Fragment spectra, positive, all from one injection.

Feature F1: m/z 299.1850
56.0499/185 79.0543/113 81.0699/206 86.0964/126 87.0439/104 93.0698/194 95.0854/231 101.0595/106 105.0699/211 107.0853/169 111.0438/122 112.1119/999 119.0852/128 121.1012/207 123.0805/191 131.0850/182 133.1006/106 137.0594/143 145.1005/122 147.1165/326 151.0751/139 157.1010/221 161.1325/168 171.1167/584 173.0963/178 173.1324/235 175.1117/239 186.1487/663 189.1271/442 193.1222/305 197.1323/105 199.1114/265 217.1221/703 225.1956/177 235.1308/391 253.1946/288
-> By mass alone: 161.1325 C12H17+, 147.1165 C11H15+, 133.1006 C10H13+, 123.0805 C8H11O+, 119.0852 C9H11+, 112.1119 C7H14N+, 111.0438 C6H7O2+, 107.0853 C8H11+, 105.0699 C8H9+, 101.0595 C5H9O2+, 95.0854 C7H11+, 93.0698 C7H9+, 87.0439 C4H7O2+, 86.0964 C5H12N+, 81.0699 C6H9+, 79.0543 C6H7+, 56.0499 C3H6N+. tR 4.0 min.

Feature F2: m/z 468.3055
67.0545/42[C5H7+] 81.0700/60[C6H9+] 84.0807/44[C5H10N+] 93.0697/45[C7H9+] 95.0600/45[C5H7N2+] 97.1009/34 109.1008/49[C8H13+] 110.0712/946[C5H8N3+] 112.0869/30 121.1008/33 123.0432/32 133.1008/41[C10H13+] 156.0766/999[C6H10N3O2+] 186.7784/31 285.1586/72 343.1650/116 344.1725/506 422.3004/93[C23H40N3O4+ (CH2O2 lost)] 468.3058/978[precursor]
-> Ion formula probably C24H42N3O6+. A better scan would help confirm this. Estimated probability 0.80. tR 3.7 min.
Structure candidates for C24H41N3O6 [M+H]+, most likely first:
- O=C(O)CCCCCCCCCCCCCCCC(O)C(=O)NC(Cc1cnc[nH]1)C(=O)O (in silico) (0.07)
- CCCCCCCCC1OOC(CCCCCCCC(=O)NC(Cc2cnc[nH]2)C(=O)O)O1 (in silico) (0.03)
- other (0.90)

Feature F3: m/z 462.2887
56.0499/105[C3H6N+] 84.0806/48[C5H10N+] 95.0854/57[C7H11+] 99.0803/54[C6H11O+] 102.0552/88[C4H8NO2+] 104.0528/470[C4H10NS+] 133.0318/475[C5H9O2S+] 150.0581/999[C5H12NO2S+] 152.0565/249 272.1653/55 444.3109/114
-> Ion formula probably C23H44NO6S+. Estimated probability 0.72. tR 3.6 min.

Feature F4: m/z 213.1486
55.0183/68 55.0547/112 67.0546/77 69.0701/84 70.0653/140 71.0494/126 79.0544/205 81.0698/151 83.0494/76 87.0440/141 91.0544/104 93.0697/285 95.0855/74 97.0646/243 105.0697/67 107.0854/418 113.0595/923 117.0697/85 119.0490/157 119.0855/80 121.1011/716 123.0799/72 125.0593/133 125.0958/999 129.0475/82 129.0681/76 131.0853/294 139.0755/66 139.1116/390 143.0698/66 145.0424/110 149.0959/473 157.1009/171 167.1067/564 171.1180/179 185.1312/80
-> Losses from the precursor: C2H6O to 167.1067. By mass alone: 167.1067 C10H15O2+, 143.0698 C7H11O3+, 139.1116 C9H15O+, 139.0755 C8H11O2+, 125.0958 C8H13O+, 125.0593 C7H9O2+, 123.0799 C8H11O+, 113.0595 C6H9O2+, 107.0854 C8H11+, 97.0646 C6H9O+, 95.0855 C7H11+, 93.0697 C7H9+, 87.0440 C4H7O2+, 83.0494 C5H7O+, 81.0698 C6H9+, 79.0544 C6H7+, 71.0494 C4H7O+, 69.0701 C5H9+, 67.0546 C5H7+, 55.0547 C4H7+, 55.0183 C3H3O+. tR 3.7 min.

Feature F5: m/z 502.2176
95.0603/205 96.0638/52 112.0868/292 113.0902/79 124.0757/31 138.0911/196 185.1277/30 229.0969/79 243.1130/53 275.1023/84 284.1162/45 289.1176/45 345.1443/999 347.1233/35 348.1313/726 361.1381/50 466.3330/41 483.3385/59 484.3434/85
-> By mass alone: 138.0911 C8H12NO+, 112.0868 C5H10N3+, 95.0603 C5H7N2+. Formula candidates: C25H32N3O8+ (score 0.24, explains 79%). tR 3.8 min.

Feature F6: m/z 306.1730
61.0111/52[C2H5S+] 67.0544/30 91.0542/60[C7H7+] 93.0697/71[C7H9+] 95.0855/158[C7H11+] 109.1010/89[C8H13+] 119.0854/694[C9H11+] 137.0419/30 137.0960/999[C9H13O+] 147.0802/174[C10H11O+] 155.0525/45[C8H11OS+] 155.1059/67[C9H15O2+] 165.0909/962[C10H13O2+] 171.0469/49 173.0629/57[C8H13O2S+] 183.1018/168[C10H15O3+] 183.1378/186[C11H19O2+] 197.0632/43 201.0939/67[C10H17O2S+] 201.1119/269[C10H17O4+] 211.1330/269[C12H19O3+ (C2H9NOS lost)] 215.0733/446 229.1436/211[C12H21O4+ (C2H7NS lost)] 261.1147/87[C12H21O4S+ (C2H7N lost)] 289.1465/847[C14H25O4S+ (NH3 lost)] 306.1743/124[precursor]
-> Ion C14H28NO4S+, likely [M+NH4]+ of C14H24O4S; structure open. Estimated probability 0.77. tR 3.7 min.

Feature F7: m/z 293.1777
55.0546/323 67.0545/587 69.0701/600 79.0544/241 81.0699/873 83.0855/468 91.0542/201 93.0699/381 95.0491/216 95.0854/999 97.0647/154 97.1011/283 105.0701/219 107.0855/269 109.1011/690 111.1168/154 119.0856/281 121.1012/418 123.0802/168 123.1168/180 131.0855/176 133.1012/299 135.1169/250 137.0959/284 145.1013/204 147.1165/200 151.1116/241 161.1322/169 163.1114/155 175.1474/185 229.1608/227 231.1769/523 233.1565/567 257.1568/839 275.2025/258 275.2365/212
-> Losses from the precursor: 2 H2O to 257.1568, C2H4O2 to 233.1565, CH2O2 + H2O to 229.1608. Formula candidates: C14H29O4S+ (score 0.78, explains 96%). If right, neutral C14H28O4S, [M+H]+. If C14H29O4S+: fragments: 257.1568 C14H25O2S+, 233.1565 C12H25O2S+, 231.1769 C13H27OS+, 175.1474 C13H19+, 163.1114 C11H15O+, 161.1322 C12H17+, 151.1116 C10H15O+, 147.1165 C11H15+, 145.1013 C11H13+, 137.0959 C9H13O+, 135.1169 C10H15+, 133.1012 C10H13+, 131.0855 C10H11+, 123.1168 C9H15+, 123.0802 C8H11O+, 119.0856 C9H11+, 111.1168 C8H15+, 109.1011 C8H13+, 107.0855 C8H11+, 105.0701 C8H9+, 97.1011 C7H13+, 97.0647 C6H9O+, 95.0854 C7H11+, 95.0491 C6H7O+, 93.0699 C7H9+, 91.0542 C7H7+, 83.0855 C6H11+, 81.0699 C6H9+, 79.0544 C6H7+, 69.0701 C5H9+, 67.0545 C5H7+, 55.0546 C4H7+. tR 3.9 min.

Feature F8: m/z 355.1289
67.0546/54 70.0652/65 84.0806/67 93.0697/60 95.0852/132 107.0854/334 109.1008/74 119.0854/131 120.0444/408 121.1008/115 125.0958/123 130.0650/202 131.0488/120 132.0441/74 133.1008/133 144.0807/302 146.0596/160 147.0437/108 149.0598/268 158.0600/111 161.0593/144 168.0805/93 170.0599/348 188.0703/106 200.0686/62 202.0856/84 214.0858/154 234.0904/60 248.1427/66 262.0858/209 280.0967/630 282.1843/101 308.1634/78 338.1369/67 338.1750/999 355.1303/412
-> Losses from the precursor: C2H5NO2 to 280.0967. By mass alone: 146.0596 C9H8NO+, 144.0807 C10H10N+, 133.1008 C10H13+, 130.0650 C9H8N+, 125.0958 C8H13O+, 119.0854 C9H11+, 109.1008 C8H13+, 107.0854 C8H11+, 95.0852 C7H11+, 93.0697 C7H9+, 84.0806 C5H10N+, 70.0652 C4H8N+, 67.0546 C5H7+. tR 3.7 min.

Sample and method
Source given for the study: environmental samples
Acquired on: Q Exactive
Method: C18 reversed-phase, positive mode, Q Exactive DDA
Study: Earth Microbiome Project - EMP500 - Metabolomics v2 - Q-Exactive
